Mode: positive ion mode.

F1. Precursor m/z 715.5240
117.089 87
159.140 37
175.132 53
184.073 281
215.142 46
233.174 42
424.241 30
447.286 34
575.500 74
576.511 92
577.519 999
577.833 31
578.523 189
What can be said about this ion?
Likely formula C40H75O8P ([M+H]+, ion C40H76O8P+). A better scan would help confirm this. Observed at 563 s.
Peak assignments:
577.519 C37H69O4+
233.174 C12H25O4+
215.142 C15H19O+
175.132 C9H19O3+
Ranked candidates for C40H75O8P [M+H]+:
CCCCCCC=CCCCCCCCCCC(=O)OC(COC(=O)CCCCCCCC=CCCCCCC)COP(=O)(O)OCCC: 27%
CCCCCC=CCC=CCCCCCCCC(=O)OC(COC(=O)CCCCCCCCCCCCCCC)COP(=O)(O)OCCC: 23%
something else: 50%

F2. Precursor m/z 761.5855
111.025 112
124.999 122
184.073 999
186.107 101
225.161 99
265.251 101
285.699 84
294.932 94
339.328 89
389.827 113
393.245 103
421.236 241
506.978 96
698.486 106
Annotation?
Likely the lipid PC 34:1 (C42H82NO8P, [M+H]+). What was isolated is the M+1 isotope of that ion. Observed at 425 s.

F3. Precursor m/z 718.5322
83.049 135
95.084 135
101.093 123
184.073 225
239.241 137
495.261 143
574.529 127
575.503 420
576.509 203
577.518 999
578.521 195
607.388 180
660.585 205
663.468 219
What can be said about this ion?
Ion formula C39H77NO8P+; adduct and structure open. Likely class: Glycerophospholipids. A better scan would help confirm this. Observed at 785 s.
Peak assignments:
577.518 C37H69O4+
575.503 C37H67O4+
574.529 C34H73NO3P+
184.073 C5H15NO4P+
95.084 C7H11+
83.049 C5H7O+

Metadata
Species named by the depositors: Homo sapiens
MS platform: maXis
Preparation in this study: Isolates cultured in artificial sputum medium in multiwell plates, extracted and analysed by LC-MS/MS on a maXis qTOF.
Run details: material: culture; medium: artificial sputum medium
Study: CF Strains ASM Media
MassIVE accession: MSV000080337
